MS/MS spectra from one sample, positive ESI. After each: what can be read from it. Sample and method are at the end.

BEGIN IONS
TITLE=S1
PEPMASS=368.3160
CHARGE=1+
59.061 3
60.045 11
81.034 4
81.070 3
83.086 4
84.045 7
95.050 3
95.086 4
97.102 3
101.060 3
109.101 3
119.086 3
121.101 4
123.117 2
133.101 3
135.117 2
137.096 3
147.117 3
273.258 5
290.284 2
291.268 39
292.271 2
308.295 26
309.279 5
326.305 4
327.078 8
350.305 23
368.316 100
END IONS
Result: Ion formula C22H42NO3+; adduct and structure open. RT = 3298 s

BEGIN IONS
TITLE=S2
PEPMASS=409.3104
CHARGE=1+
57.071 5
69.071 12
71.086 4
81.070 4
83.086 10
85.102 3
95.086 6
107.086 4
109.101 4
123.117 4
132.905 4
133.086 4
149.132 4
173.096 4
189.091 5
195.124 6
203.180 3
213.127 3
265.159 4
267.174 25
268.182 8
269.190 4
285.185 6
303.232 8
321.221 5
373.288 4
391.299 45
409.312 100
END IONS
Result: Ion formula C28H41O2+; adduct and structure open. Confidence 1.00. RT = 3367 s.
Peak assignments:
  409.312 C28H41O2+ precursor
  303.232 C20H31O2+
  285.185 C19H25O2+
  267.174 C19H23O+
  265.159 C19H21O+
  213.127 C15H17O+
  203.180 C15H23+
  189.091 C12H13O2+
  173.096 C12H13O+
  149.132 C11H17+
  123.117 C9H15+
  109.101 C8H13+
  107.086 C8H11+
  95.086 C7H11+
  85.102 C6H13+
  83.086 C6H11+
  81.070 C6H9+
  71.086 C5H11+
  69.071 C5H9+
  57.071 C4H9+

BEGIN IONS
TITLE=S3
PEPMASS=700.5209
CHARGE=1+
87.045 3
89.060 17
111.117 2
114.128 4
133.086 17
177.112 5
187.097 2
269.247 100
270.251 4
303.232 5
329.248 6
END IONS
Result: Likely formula C35H70O12 ([M+NH4]+, ion C35H74NO12+). Likely class: Fatty Acyls. Confidence 0.90. RT = 3338 s.
Peak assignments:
  329.248 C22H33O2+
  303.232 C20H31O2+
  269.247 C17H33O2+
  177.112 C8H17O4+
  133.086 C6H13O3+
  89.060 C4H9O2+
Chance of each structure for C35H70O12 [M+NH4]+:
  CCCCCCCCCCCCCCC(=O)OCCOCCOCCOCCOCCOCCOCCOCCOCCOCCO (in silico): 16%
  CC(C)CCCCCCCCCCCC(=O)OCCOCCOCCOCCOCCOCCOCCOCCOCCOCCO (in silico): 3%
  not listed: 81%

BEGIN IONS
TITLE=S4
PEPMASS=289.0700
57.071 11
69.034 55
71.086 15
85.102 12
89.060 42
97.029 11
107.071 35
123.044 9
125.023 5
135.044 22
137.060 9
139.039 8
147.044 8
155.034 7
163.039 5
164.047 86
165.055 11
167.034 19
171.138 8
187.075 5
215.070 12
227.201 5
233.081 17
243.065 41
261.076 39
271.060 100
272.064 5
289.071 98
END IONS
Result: Likely formula C15H12O6 ([M+H]+, ion C15H13O6+). Confidence 0.94. RT = 3355 s.
Peak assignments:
  289.071 C15H13O6+ precursor
  261.076 C14H13O5+ (loss of CO)
  243.065 C14H11O4+ (loss of CH2O2)
  233.081 C13H13O4+ (loss of C2O2)
  215.070 C13H11O3+ (loss of C2H2O3)
  187.075 C12H11O2+
  167.034 C8H7O4+
  165.055 C9H9O3+
  164.047 C9H8O3+•
  163.039 C9H7O3+
  155.034 C7H7O4+
  147.044 C9H7O2+
  139.039 C7H7O3+
  137.060 C8H9O2+
  135.044 C8H7O2+
  125.023 C6H5O3+
  123.044 C7H7O2+
  97.029 C5H5O2+
  69.034 C4H5O+

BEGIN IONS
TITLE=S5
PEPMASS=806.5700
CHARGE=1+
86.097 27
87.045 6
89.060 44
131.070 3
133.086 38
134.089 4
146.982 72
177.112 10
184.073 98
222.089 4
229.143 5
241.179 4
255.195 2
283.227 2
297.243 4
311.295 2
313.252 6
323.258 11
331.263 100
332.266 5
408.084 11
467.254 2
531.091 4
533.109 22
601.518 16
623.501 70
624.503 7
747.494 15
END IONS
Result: Likely the lipid PC 38:6 (C46H80NO8P, [M+H]+). Confidence 0.82. RT = 3336 s.
Peak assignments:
  623.501 C34H72O7P+
  331.263 C22H35O2+
  323.258 C20H35O3+
  184.073 C5H15NO4P+
  87.045 C4H7O2+
  86.097 C5H12N+

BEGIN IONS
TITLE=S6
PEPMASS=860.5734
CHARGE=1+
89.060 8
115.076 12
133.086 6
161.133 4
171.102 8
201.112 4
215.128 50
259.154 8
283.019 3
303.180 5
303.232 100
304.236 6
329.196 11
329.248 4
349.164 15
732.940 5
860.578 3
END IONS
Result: Small ions: 133.086 C6H13O3+, 115.076 C6H11O2+, 89.060 C4H9O2+. RT = 3329 s

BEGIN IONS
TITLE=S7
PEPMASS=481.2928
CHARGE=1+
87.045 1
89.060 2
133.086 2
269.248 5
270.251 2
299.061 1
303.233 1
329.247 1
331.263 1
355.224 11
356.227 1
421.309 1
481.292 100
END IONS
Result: Likely formula C28H42O5 ([M+Na]+, ion C28H42NaO5+). Likely class: Prenol lipids. This ion alone may not settle the call. Confidence 0.87. RT = 3365 s.
Peak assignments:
  481.292 C28H42NaO5+ precursor
  355.224 C21H32NaO3+
  331.263 C20H36NaO2+
  329.247 C22H33O2+
  303.233 C20H31O2+
  269.248 C17H33O2+
  87.045 C4H7O2+

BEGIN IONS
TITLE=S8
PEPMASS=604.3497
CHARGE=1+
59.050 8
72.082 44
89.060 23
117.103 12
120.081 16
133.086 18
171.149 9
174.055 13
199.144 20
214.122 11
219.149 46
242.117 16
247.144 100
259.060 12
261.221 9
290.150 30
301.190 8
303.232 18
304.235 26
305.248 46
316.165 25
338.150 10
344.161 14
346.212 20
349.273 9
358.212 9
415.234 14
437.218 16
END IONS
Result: Tentatively Nidulanin A, C=CC(C)(C)Nc1ccccc1C(=O)CC1NC(=O)C(C(C)C)NC(=O)C(C(C)C)NC(=O)C(Cc2ccccc2)NC1=O or a related isomer (C34H45N5O5, [M+H]+). Confidence 0.51. RT = 3304 s.
Peak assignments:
  344.161 C18H22N3O4+
  338.150 C19H20N3O3+
  316.165 C17H22N3O3+
  305.248 C20H33O2+
  304.235 C13H30N5O3+
  303.232 C20H31O2+
  261.221 C18H29O+
  247.144 C14H19N2O2+
  242.117 C15H16NO2+
  219.149 C13H19N2O+
  199.144 C10H19N2O2+
  174.055 C10H8NO2+
  171.149 C9H19N2O+
  120.081 C8H10N+
  117.103 C5H13N2O+
  72.082 C4H10N+
  59.050 C3H7O+
Chance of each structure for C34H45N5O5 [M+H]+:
  Nidulanin A, C=CC(C)(C)Nc1ccccc1C(=O)CC1NC(=O)C(C(C)C)NC(=O)C(C(C)C)NC(=O)C(Cc2ccccc2)NC1=O: 39%
  C=CC(C)(C)Nc1ccccc1C(=O)CC1NC(=O)C(Cc2ccccc2)NC(=O)C(C(C)C)NC(=O)C(C(C)C)NC1=O: 16%
  not listed: 45%

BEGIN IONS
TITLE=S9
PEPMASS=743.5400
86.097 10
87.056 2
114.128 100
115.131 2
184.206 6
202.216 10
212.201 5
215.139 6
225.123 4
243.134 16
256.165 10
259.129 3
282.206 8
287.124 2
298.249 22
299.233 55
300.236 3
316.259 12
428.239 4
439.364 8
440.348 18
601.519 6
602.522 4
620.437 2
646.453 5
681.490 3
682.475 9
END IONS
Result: Small ions: 114.128 C7H16N+, 86.097 C5H12N+. RT = 3312 s

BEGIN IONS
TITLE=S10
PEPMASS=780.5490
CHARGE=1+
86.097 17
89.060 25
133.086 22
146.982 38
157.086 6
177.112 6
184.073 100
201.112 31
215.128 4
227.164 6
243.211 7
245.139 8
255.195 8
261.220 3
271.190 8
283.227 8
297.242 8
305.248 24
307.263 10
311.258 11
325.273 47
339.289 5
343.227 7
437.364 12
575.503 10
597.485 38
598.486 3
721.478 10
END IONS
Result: Small ions: 133.086 C6H13O3+, 89.060 C4H9O2+, 86.097 C5H12N+. Often a marker: 133.086 (polyethylene glycol unit), 89.060 (polyethylene glycol unit); isomers are possible. RT = 3302 s

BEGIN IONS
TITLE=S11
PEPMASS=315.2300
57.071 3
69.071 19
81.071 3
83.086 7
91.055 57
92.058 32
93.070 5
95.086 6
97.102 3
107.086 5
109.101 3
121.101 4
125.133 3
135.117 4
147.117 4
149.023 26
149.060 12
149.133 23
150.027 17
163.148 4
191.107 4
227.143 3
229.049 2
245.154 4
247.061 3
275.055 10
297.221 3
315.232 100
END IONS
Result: Small ions: 163.148 C12H19+, 149.133 C11H17+, 147.117 C11H15+, 135.117 C10H15+, 121.101 C9H13+, 109.101 C8H13+, 107.086 C8H11+, 95.086 C7H11+, 93.070 C7H9+, 91.055 C7H7+, 83.086 C6H11+, 81.071 C6H9+, 69.071 C5H9+. Often a marker: 91.055 (benzyl or tropylium); isomers are possible. RT = 3367 s

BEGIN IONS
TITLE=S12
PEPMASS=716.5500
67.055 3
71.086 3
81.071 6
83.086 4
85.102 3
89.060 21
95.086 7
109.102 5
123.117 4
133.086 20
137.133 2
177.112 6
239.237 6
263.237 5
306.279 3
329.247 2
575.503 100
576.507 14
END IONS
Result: Ion formula probably C36H78NO12+. Much of the strong signal is not assigned to this ion. RT = 3360 s

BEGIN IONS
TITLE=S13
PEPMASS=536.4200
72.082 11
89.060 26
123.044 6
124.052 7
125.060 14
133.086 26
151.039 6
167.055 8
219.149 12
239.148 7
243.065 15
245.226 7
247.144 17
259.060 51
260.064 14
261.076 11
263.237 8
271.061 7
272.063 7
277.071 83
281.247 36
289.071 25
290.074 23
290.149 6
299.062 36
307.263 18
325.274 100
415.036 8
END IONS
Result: Small ions: 133.086 C6H13O3+, 125.060 C7H9O2+, 123.044 C7H7O2+, 89.060 C4H9O2+, 72.082 C4H10N+. Often a marker: 133.086 (polyethylene glycol unit), 89.060 (polyethylene glycol unit); isomers are possible. RT = 3337 s

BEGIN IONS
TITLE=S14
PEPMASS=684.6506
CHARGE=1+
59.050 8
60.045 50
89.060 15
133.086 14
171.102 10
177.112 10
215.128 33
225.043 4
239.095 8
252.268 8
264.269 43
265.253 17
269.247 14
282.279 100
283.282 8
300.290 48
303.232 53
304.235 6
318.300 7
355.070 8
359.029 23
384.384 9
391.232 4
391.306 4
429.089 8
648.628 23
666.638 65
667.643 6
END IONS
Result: Likely formula C42H85NO5 ([M+H]+, ion C42H86NO5+). Confidence 0.97. RT = 3370 s.
Peak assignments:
  384.384 C24H50NO2+
  300.290 C18H38NO2+
  282.279 C18H36NO+
  265.253 C18H33O+
  264.269 C18H34N+
  215.128 C11H19O4+
  171.102 C9H15O3+
  60.045 C2H6NO+
  59.050 C3H7O+

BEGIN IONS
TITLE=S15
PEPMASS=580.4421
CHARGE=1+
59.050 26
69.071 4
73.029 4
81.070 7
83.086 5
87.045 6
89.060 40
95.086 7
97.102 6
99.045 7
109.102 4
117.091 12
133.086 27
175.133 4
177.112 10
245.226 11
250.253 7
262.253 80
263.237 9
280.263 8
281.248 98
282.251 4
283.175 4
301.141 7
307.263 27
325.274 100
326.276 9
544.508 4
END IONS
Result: Ion formula C30H62NO9+; adduct and structure open. Confidence 0.94. RT = 3341 s.
Peak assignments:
  307.263 C20H35O2+
  281.248 C18H33O2+
  263.237 C18H31O+
  262.253 C18H32N+
  250.253 C17H32N+
  245.226 C18H29+
  177.112 C8H17O4+
  175.133 C9H19O3+
  133.086 C6H13O3+
  117.091 C6H13O2+
  109.102 C8H13+
  99.045 C5H7O2+
  97.102 C7H13+
  95.086 C7H11+
  89.060 C4H9O2+
  87.045 C4H7O2+
  83.086 C6H11+
  81.070 C6H9+
  73.029 C3H5O2+
  59.050 C3H7O+

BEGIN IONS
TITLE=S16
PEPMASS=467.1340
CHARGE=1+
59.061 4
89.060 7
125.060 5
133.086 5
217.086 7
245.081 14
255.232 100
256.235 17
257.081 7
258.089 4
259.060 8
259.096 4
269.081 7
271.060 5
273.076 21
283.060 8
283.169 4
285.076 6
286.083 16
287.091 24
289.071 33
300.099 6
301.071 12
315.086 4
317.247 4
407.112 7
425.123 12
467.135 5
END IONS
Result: Ion formula C25H23O9+; adduct and structure open. RT = 3320 s

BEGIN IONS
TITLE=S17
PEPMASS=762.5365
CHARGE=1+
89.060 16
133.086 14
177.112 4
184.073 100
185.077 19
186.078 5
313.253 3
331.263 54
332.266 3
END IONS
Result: Small ions: 133.086 C6H13O3+, 89.060 C4H9O2+. Often a marker: 89.060 (polyethylene glycol unit); isomers are possible. RT = 3351 s

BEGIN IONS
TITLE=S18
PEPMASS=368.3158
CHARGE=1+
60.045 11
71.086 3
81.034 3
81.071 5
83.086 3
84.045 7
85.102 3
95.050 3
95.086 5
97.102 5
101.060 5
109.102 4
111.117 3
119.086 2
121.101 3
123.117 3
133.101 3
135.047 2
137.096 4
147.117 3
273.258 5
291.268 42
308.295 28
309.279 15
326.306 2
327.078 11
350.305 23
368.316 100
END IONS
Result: Ion formula C22H42NO3+; adduct and structure open. RT = 3331 s

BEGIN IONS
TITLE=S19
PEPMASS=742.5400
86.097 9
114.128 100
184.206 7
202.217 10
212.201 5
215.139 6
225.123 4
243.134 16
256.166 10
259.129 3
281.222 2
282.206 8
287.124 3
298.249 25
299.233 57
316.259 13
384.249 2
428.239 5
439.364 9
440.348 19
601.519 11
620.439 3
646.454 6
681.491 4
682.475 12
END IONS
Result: Small ions: 114.128 C7H16N+, 86.097 C5H12N+. RT = 3339 s

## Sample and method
Source: Aspergillus nidulans
Acquired on: Q Exactive
Preparation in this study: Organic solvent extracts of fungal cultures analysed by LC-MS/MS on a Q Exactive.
Genotype: rpdA knockdown
Strain: FGSC A4
Extract: organic solvent extract
Study: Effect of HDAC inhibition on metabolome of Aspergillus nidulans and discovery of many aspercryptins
